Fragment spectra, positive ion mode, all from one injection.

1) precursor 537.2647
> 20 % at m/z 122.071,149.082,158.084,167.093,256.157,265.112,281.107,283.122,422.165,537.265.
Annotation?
Formula candidates: C28H37N6O3S+, score 0.15. Fragments with one fitting formula: 167.093 C7H11N4O+, 149.082 C7H9N4+, 122.071 C6H8N3+. Observed at 402 s.

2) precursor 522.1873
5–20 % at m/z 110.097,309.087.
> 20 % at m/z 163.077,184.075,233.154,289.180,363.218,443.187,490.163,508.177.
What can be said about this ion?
Fragments with one fitting formula: 110.097 C7H12N+. Observed at 390 s.

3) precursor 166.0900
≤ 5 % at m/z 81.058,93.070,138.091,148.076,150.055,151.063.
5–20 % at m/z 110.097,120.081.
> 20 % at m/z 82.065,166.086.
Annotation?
Unknown. Observed at 394 s.

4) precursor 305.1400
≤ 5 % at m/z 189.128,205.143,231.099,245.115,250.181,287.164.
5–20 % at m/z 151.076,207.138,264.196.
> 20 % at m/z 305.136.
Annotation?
Fragments with one fitting formula: 151.076 C9H11O2+. Observed at 395 s.

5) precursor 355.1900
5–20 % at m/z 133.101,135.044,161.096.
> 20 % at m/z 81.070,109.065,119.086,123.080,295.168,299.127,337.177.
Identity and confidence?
Ion formula probably C22H27O4+. Confidence 0.86. Observed at 412 s.
Structure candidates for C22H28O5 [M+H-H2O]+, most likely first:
- meprednisone, CC1CC2C3CCC4=CC(=O)C=CC4(C)C3C(=O)CC2(C)C1(O)C(=O)CO 0.11
- none of these 0.89

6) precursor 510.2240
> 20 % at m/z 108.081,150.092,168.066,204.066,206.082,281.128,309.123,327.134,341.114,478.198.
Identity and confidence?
Ion formula probably C27H32N3O7+. Confidence 0.85. Observed at 411 s.

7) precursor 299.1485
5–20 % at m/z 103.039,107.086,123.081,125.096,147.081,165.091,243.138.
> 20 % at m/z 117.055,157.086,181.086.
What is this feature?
The ion is C15H23O6+. This scan alone may not settle the call. Confidence 0.92. Observed at 407 s.

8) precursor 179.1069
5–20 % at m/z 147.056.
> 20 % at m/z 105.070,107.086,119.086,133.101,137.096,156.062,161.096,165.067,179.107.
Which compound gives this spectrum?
The ion is C11H15O2+. Possibly formed in the source. Confidence 1.00. Observed at 366 s.

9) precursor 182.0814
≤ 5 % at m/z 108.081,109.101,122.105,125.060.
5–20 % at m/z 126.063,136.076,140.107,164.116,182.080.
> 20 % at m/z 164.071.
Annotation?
C9H12NO3+; most likely C9H11NO3 as [M+H]+. No structure assigned. Confidence 0.75. Observed at 374 s.

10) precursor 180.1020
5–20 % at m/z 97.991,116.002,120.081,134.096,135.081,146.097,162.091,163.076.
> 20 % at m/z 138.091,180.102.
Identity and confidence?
C10H14NO2+; most likely C10H13NO2 as [M+H]+. No structure assigned. Confidence 0.83. Observed at 384 s.

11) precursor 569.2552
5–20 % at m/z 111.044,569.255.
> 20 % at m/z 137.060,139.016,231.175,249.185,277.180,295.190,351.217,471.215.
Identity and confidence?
Formula candidates: C27H46KO8S+, score 0.09. Fragments with one fitting formula: 111.044 C6H7O2+. Observed at 405 s.

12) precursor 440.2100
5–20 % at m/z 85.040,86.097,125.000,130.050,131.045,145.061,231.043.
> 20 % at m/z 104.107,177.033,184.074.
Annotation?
Fragments with one fitting formula: 145.061 C5H9N2O3+, 130.050 C5H8NO3+, 104.107 C5H14NO+, 86.097 C5H12N+, 85.040 C3H5N2O+. Observed at 422 s.

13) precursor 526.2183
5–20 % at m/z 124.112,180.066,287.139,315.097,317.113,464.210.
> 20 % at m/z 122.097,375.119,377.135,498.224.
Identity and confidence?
Ion formula probably C27H32N3O8+. Confidence 0.61. Observed at 397 s.

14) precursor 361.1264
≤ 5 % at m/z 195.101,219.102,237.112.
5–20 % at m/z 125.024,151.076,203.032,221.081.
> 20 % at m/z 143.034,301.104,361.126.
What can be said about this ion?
Ion formula probably C17H22NaO7+. This scan alone may not settle the call. Confidence 0.75. Observed at 415 s.
Structure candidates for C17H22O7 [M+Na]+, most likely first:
- 15-Acetyldeoxynivalenol, CC(=O)OCC12C(C=C(C)C(=O)C1O)OC1C(O)CC2(C)C12CO2 0.19
- 1-Peroxyferolide, C=C1CC(OC(C)=O)C2C(=C)C(=O)OC2C2OC2(C)CCC1OO 0.08
- CC(=O)OC1CC(C)(O)C23OC2C2OC2(C)C3C2OC(=O)C(C)C12 0.03
- none of these 0.70

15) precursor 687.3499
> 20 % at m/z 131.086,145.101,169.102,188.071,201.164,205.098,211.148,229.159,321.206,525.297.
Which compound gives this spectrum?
Formula candidates: C36H51N2O11+, score 0.11. Mass differences fit C6H10O5 to 525.297. Fragments with one fitting formula: 169.102 C13H13+, 145.101 C11H13+, 131.086 C10H11+. Observed at 417 s.

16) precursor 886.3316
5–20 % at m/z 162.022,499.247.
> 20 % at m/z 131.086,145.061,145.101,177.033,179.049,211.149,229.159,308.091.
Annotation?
Fragments with one fitting formula: 145.101 C11H13+, 145.061 C5H9N2O3+, 131.086 C10H11+. Observed at 369 s.

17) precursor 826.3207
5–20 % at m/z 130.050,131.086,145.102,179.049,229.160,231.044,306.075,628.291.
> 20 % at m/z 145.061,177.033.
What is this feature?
Fragments with one fitting formula: 145.102 C11H13+, 145.061 C5H9N2O3+, 131.086 C10H11+, 130.050 C5H8NO3+. Observed at 398 s.

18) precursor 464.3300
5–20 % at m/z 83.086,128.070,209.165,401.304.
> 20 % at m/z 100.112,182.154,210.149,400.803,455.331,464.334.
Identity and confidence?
Fragments with one fitting formula: 128.070 C6H10NO2+, 100.112 C6H14N+, 83.086 C6H11+. Observed at 349 s.

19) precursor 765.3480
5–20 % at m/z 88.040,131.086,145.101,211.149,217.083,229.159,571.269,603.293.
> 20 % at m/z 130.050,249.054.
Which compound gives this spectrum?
Fragments with one fitting formula: 145.101 C11H13+, 131.086 C10H11+, 130.050 C5H8NO3+, 88.040 C3H6NO2+. Observed at 387 s.

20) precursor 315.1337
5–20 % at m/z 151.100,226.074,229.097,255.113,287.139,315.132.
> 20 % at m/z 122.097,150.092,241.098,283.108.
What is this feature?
Ion formula probably C17H19N2O4+. This scan alone may not settle the call. Confidence 0.89. Observed at 413 s.
Structure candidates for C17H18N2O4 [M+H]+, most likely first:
- DMCM, CCc1c(C(=O)OC)ncc2[nH]c3cc(OC)c(OC)cc3c12 0.30
- COC(=O)C=C1c2[nH]c3cc(OC)ccc3c2CCN1C(C)=O 0.19
- COC(=O)CCc1ncc(OC)c2c1[nH]c1c(OC)cccc12 (in silico) 0.03
- none of these 0.48

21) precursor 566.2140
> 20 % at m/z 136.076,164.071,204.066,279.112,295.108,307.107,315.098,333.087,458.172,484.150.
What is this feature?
Fragments with one fitting formula: 136.076 C8H10NO+. Observed at 359 s.

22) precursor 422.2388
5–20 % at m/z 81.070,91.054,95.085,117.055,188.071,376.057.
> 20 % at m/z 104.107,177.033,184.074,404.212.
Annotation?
Fragments with one fitting formula: 117.055 C5H9O3+, 104.107 C5H14NO+, 95.085 C7H11+, 91.054 C7H7+, 81.070 C6H9+. Observed at 408 s.

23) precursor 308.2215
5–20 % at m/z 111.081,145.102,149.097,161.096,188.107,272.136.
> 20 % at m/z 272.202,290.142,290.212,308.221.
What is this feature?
Ion formula probably C18H30NO3+. Confidence 0.79. Observed at 348 s.

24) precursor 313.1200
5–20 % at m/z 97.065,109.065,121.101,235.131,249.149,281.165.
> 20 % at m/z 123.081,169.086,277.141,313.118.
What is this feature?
Fragments with one fitting formula: 123.081 C8H11O+, 121.101 C9H13+, 109.065 C7H9O+, 97.065 C6H9O+. Observed at 356 s.

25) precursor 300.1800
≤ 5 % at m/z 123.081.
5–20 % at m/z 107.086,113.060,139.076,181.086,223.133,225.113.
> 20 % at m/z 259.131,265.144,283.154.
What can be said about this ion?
C15H26NO5+; most likely C15H22O5 as [M+NH4]+. No structure assigned. Confidence 0.92. Observed at 395 s.

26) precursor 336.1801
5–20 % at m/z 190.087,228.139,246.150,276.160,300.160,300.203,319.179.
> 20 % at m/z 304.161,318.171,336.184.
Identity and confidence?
Mass differences fit HCl to 300.203, 2 H2O to 300.160, C2H4O2 to 276.160. Observed at 424 s.

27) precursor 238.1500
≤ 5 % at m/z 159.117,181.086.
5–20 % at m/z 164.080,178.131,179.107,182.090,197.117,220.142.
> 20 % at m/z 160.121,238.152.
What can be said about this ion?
No confident match or formula. Observed at 369 s.

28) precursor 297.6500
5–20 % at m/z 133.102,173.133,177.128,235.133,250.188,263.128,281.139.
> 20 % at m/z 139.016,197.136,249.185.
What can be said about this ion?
No annotation. Observed at 360 s.

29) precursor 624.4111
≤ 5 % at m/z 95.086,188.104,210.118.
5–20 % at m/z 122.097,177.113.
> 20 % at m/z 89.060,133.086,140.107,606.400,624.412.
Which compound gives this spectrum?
Mass differences fit H2O to 606.400. Fragments with one fitting formula: 140.107 C8H14NO+, 133.086 C6H13O3+, 122.097 C8H12N+, 89.060 C4H9O2+. Observed at 354 s.

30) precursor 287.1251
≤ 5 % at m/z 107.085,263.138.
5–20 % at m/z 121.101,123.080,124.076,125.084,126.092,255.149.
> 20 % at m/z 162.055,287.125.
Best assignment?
Ion formula probably C15H20NaO4+. Another ion of the same compound would help confirm this. Observed at 347 s.

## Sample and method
Organism: Pseudo-nitzschia hasleana
Instrument: Q-Exactive
Study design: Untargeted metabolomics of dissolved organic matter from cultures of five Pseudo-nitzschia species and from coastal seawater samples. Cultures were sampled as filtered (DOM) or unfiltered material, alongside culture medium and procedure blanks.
Extract: unfiltered
Material: culture dissolved organic matter
Project: Pseudonitzschia Metabolomes
Repository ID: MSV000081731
